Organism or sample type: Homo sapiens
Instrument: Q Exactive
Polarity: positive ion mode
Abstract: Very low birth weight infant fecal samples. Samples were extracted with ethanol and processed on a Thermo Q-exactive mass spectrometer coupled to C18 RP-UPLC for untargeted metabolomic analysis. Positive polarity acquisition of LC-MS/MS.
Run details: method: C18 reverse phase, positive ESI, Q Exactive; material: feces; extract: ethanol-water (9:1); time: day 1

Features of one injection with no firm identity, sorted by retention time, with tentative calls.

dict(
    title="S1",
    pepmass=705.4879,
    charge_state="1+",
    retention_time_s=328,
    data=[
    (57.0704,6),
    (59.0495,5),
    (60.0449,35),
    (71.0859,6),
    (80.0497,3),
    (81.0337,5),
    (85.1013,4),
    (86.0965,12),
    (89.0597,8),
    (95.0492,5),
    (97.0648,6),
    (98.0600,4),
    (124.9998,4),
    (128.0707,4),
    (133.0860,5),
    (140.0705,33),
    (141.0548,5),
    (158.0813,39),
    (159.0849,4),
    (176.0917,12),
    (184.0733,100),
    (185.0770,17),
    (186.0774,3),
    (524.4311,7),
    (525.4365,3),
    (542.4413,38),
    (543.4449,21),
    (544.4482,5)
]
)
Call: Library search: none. Formula: undetermined. By mass alone: 89.0597 C4H9O2+, 86.0965 C5H12N+, 71.0859 C5H11+, 60.0449 C2H6NO+, 57.0704 C4H9+.

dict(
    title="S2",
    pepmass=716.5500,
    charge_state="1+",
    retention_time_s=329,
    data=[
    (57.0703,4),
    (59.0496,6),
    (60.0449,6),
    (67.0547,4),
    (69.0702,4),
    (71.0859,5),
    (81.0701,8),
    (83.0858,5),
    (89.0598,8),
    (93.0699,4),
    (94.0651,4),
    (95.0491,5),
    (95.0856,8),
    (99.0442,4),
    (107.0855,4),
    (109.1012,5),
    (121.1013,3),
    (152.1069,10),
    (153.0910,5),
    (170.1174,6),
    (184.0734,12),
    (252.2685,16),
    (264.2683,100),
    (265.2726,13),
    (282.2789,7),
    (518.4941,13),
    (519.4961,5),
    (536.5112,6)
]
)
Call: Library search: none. Formula: undetermined. By mass alone: 95.0856 C7H11+, 89.0598 C4H9O2+, 81.0701 C6H9+, 60.0449 C2H6NO+, 59.0496 C3H7O+.

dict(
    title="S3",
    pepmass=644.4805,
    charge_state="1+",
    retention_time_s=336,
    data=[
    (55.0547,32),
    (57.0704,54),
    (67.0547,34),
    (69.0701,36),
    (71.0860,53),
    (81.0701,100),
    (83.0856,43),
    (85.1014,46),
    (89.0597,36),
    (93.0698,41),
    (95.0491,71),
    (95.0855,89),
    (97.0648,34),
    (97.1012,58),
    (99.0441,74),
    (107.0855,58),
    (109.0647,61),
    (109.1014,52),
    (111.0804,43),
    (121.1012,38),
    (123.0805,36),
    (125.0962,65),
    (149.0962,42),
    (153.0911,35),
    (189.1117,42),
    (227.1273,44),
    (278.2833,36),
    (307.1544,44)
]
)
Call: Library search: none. Formula: undetermined. By mass alone: 121.1012 C9H13+, 109.1014 C8H13+, 107.0855 C8H11+, 97.1012 C7H13+, 95.0855 C7H11+, 93.0698 C7H9+, 89.0597 C4H9O2+, 85.1014 C6H13+, 83.0856 C6H11+, 81.0701 C6H9+, 71.0860 C5H11+, 69.0701 C5H9+, 67.0547 C5H7+, 57.0704 C4H9+, 55.0547 C4H7+. Commonly read as 89.0597 (polyethylene glycol unit), though other structures fit.

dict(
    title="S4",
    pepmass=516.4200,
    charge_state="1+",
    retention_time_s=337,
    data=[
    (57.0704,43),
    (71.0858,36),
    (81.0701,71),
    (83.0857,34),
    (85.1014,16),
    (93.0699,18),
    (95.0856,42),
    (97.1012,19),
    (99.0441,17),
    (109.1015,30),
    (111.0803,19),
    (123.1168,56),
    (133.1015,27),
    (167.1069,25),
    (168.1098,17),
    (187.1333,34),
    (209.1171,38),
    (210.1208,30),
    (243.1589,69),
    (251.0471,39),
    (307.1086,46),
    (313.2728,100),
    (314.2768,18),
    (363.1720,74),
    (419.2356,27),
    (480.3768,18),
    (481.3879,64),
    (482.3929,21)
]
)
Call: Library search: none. Formula: undetermined. By mass alone: 133.1015 C10H13+, 123.1168 C9H15+, 109.1015 C8H13+, 97.1012 C7H13+, 95.0856 C7H11+, 93.0699 C7H9+, 85.1014 C6H13+, 83.0857 C6H11+, 81.0701 C6H9+, 71.0858 C5H11+, 57.0704 C4H9+.

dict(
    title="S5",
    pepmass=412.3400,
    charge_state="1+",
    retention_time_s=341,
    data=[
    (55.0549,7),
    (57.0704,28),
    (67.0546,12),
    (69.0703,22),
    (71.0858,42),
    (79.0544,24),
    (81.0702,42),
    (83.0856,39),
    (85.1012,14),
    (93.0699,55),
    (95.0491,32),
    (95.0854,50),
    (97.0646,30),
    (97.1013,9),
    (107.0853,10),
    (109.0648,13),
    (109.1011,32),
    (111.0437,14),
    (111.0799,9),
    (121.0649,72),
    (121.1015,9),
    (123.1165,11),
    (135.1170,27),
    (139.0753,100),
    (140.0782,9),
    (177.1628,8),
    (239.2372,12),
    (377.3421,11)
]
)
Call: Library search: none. Tentative formulas, best first: C24H46NO4+ (score 0.52, explains 100%). Assuming C24H46NO4+: assigned ions: 239.2372 C16H31O+, 177.1628 C13H21+, 139.0753 C8H11O2+, 135.1170 C10H15+, 123.1165 C9H15+, 121.1015 C9H13+, 121.0649 C8H9O+, 111.0799 C7H11O+, 111.0437 C6H7O2+, 109.1011 C8H13+, 109.0648 C7H9O+, 107.0853 C8H11+, 97.1013 C7H13+, 97.0646 C6H9O+, 95.0854 C7H11+, 95.0491 C6H7O+, 93.0699 C7H9+, 85.1012 C6H13+, 83.0856 C6H11+, 81.0702 C6H9+, 79.0544 C6H7+, 71.0858 C5H11+, 69.0703 C5H9+, 67.0546 C5H7+, 57.0704 C4H9+, 55.0549 C4H7+.

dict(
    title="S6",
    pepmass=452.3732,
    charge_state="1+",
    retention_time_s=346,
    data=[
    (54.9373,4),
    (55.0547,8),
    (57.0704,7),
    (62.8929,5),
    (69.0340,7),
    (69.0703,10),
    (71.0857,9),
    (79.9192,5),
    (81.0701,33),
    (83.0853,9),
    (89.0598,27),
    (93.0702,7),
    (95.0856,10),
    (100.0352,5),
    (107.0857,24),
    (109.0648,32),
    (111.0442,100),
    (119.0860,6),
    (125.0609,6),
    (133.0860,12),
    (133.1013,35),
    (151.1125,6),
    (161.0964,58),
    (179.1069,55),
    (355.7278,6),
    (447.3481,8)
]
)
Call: Tentative composition C27H50NO4+. Confidence 0.59.
Assigned peaks: 55.0547: C4H7+ | 57.0704: C4H9+ | 69.0340: C4H5O+ | 69.0703: C5H9+ | 71.0857: C5H11+ | 81.0701: C6H9+ | 83.0853: C6H11+ | 93.0702: C7H9+ | 95.0856: C7H11+ | 107.0857: C8H11+ | 109.0648: C7H9O+ | 111.0442: C6H7O2+ | 119.0860: C9H11+ | 125.0609: C7H9O2+ | 133.1013: C10H13+ | 151.1125: C10H15O+ | 161.0964: C11H13O+ | 179.1069: C11H15O2+

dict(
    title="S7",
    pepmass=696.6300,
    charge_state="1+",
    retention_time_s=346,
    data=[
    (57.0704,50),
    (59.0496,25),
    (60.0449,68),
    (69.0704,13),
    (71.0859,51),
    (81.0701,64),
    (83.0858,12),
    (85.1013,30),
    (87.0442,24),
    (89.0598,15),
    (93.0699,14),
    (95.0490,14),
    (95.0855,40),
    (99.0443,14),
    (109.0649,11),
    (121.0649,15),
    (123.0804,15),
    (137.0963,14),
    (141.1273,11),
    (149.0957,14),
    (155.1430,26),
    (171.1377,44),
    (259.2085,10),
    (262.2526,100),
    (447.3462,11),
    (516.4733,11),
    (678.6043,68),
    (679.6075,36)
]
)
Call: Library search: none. Formula: undetermined. Precursor loses NH3 to 679.6075. By mass alone: 95.0855 C7H11+, 93.0699 C7H9+, 89.0598 C4H9O2+, 87.0442 C4H7O2+, 85.1013 C6H13+, 83.0858 C6H11+, 81.0701 C6H9+, 71.0859 C5H11+, 69.0704 C5H9+, 60.0449 C2H6NO+, 59.0496 C3H7O+, 57.0704 C4H9+.

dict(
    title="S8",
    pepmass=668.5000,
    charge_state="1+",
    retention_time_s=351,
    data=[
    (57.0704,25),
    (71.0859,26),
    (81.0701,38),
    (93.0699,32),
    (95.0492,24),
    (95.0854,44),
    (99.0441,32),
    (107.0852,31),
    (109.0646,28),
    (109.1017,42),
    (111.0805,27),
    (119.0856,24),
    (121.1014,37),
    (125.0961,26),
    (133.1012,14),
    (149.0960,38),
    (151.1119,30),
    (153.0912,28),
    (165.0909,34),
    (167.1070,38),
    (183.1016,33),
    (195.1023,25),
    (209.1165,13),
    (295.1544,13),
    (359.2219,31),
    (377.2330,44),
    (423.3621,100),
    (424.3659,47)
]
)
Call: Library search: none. Formula: undetermined. By mass alone: 133.1012 C10H13+, 121.1014 C9H13+, 119.0856 C9H11+, 109.1017 C8H13+, 107.0852 C8H11+, 95.0854 C7H11+, 93.0699 C7H9+, 81.0701 C6H9+, 71.0859 C5H11+, 57.0704 C4H9+.

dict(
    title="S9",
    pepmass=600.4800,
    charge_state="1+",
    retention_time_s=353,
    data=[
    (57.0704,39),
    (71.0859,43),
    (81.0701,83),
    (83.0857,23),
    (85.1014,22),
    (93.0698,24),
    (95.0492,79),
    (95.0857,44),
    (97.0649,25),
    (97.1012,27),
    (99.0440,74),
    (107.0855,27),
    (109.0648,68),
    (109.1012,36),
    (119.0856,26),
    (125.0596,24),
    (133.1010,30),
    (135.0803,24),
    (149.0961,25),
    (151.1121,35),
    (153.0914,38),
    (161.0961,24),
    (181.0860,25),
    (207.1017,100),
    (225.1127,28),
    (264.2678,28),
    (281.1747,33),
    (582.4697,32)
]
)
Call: Tentative composition C34H66NO7+. A better scan would help confirm this. Confidence 0.67.
Assigned peaks: 57.0704: C4H9+ | 71.0859: C5H11+ | 81.0701: C6H9+ | 83.0857: C6H11+ | 85.1014: C6H13+ | 93.0698: C7H9+ | 95.0492: C6H7O+ | 95.0857: C7H11+ | 97.0649: C6H9O+ | 97.1012: C7H13+ | 99.0440: C5H7O2+ | 107.0855: C8H11+ | 109.0648: C7H9O+ | 109.1012: C8H13+ | 119.0856: C9H11+ | 125.0596: C7H9O2+ | 133.1010: C10H13+ | 135.0803: C9H11O+ | 149.0961: C10H13O+ | 151.1121: C10H15O+ | 153.0914: C9H13O2+ | 161.0961: C11H13O+ | 181.0860: C10H13O3+ | 207.1017: C12H15O3+ | 225.1127: C12H17O4+ | 264.2678: C18H34N+ | 281.1747: C16H25O4+ | 582.4697: C34H64NO6+ (loss of H2O)

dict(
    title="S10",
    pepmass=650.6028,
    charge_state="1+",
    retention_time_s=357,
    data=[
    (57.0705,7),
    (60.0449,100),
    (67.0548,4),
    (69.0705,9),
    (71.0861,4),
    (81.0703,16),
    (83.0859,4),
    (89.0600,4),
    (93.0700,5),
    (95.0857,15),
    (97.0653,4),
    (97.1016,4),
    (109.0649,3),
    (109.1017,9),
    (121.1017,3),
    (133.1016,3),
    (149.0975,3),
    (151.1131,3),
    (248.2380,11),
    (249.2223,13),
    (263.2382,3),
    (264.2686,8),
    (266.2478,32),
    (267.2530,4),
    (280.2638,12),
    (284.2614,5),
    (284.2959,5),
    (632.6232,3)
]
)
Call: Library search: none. Formula: undetermined. By mass alone: 109.1017 C8H13+, 95.0857 C7H11+, 93.0700 C7H9+, 81.0703 C6H9+, 69.0705 C5H9+, 60.0449 C2H6NO+, 57.0705 C4H9+.

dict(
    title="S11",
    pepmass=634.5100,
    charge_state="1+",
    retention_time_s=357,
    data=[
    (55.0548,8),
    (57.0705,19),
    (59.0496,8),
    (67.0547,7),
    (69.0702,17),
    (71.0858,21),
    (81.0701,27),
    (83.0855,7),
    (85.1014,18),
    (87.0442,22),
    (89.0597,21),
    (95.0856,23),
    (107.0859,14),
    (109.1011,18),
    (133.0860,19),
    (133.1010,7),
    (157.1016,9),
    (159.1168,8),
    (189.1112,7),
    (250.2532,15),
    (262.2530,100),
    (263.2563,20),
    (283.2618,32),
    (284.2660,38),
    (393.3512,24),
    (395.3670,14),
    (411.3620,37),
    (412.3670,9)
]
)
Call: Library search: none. Formula: undetermined. By mass alone: 159.1168 C12H15+, 157.1016 C12H13+, 133.1010 C10H13+, 109.1011 C8H13+, 107.0859 C8H11+, 95.0856 C7H11+, 89.0597 C4H9O2+, 87.0442 C4H7O2+, 85.1014 C6H13+, 83.0855 C6H11+, 81.0701 C6H9+, 71.0858 C5H11+, 69.0702 C5H9+, 67.0547 C5H7+, 59.0496 C3H7O+, 57.0705 C4H9+, 55.0548 C4H7+. Commonly read as 89.0597 (polyethylene glycol unit), though other structures fit.

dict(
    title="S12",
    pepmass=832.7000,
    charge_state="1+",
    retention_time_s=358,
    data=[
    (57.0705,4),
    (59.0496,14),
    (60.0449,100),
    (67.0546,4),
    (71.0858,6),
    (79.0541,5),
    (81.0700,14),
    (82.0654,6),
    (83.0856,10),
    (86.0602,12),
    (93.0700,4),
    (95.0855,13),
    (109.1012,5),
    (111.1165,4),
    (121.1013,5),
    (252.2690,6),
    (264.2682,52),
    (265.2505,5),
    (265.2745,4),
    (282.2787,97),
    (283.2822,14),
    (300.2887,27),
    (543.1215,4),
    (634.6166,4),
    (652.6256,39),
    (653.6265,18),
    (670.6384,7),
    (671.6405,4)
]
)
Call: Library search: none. Formula: undetermined. By mass alone: 95.0855 C7H11+, 86.0602 C4H8NO+, 83.0856 C6H11+, 82.0654 C5H8N+, 81.0700 C6H9+, 71.0858 C5H11+, 60.0449 C2H6NO+, 59.0496 C3H7O+.

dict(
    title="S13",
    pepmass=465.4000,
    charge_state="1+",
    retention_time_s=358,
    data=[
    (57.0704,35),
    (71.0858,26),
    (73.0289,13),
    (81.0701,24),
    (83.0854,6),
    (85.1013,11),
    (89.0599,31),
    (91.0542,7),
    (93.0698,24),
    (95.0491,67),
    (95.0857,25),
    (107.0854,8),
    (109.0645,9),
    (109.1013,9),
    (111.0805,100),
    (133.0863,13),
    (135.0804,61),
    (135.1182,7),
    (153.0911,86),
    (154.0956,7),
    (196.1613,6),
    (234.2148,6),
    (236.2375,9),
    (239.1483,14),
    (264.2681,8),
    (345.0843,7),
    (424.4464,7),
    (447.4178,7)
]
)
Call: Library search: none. Formula: undetermined. By mass alone: 133.0863 C6H13O3+, 109.1013 C8H13+, 107.0854 C8H11+, 95.0857 C7H11+, 93.0698 C7H9+, 91.0542 C7H7+, 89.0599 C4H9O2+, 85.1013 C6H13+, 83.0854 C6H11+, 81.0701 C6H9+, 73.0289 C3H5O2+, 71.0858 C5H11+, 57.0704 C4H9+. Commonly read as 89.0599 (polyethylene glycol unit), though other structures fit.

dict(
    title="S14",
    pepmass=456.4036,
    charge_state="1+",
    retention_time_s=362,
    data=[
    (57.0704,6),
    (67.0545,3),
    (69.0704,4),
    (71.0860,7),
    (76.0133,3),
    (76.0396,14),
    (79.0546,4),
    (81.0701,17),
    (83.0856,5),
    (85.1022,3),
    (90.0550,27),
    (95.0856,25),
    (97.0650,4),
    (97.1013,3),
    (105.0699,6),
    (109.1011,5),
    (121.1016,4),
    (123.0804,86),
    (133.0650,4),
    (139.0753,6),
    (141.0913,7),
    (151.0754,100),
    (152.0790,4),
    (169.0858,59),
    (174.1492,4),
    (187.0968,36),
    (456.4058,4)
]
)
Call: Tentative composition C27H54NO4+. Confidence 0.61.
Assigned peaks: 57.0704: C4H9+ | 69.0704: C5H9+ | 71.0860: C5H11+ | 76.0396: C2H6NO2+ | 81.0701: C6H9+ | 83.0856: C6H11+ | 90.0550: C3H8NO2+ | 95.0856: C7H11+ | 97.0650: C6H9O+ | 105.0699: C8H9+ | 109.1011: C8H13+ | 121.1016: C9H13+ | 123.0804: C8H11O+ | 139.0753: C8H11O2+ | 141.0913: C8H13O2+ | 151.0754: C9H11O2+ | 169.0858: C9H13O3+ | 187.0968: C9H15O4+ | 456.4058: C27H54NO4+ precursor

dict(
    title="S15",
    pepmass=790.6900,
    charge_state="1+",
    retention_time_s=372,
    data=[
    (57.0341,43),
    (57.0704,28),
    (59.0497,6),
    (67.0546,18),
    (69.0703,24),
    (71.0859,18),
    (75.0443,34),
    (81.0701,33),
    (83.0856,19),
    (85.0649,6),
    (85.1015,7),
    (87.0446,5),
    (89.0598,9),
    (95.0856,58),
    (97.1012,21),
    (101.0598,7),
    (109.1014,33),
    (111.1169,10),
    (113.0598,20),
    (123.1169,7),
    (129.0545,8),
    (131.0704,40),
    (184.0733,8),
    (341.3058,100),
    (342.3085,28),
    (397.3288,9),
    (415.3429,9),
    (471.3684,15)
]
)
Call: Likely formula C49H88O6 ([M+NH4]+, ion C49H92NO6+). A better scan would help confirm this. Confidence 0.76.
Assigned peaks: 57.0341: C3H5O+ | 57.0704: C4H9+ | 59.0497: C3H7O+ | 67.0546: C5H7+ | 69.0703: C5H9+ | 71.0859: C5H11+ | 75.0443: C3H7O2+ | 81.0701: C6H9+ | 83.0856: C6H11+ | 85.0649: C5H9O+ | 85.1015: C6H13+ | 87.0446: C4H7O2+ | 95.0856: C7H11+ | 97.1012: C7H13+ | 101.0598: C5H9O2+ | 109.1014: C8H13+ | 111.1169: C8H15+ | 113.0598: C6H9O2+ | 123.1169: C9H15+ | 129.0545: C6H9O3+ | 131.0704: C6H11O3+ | 341.3058: C21H41O3+ | 397.3288: C24H45O4+ | 415.3429: C24H47O5+ | 471.3684: C27H51O6+
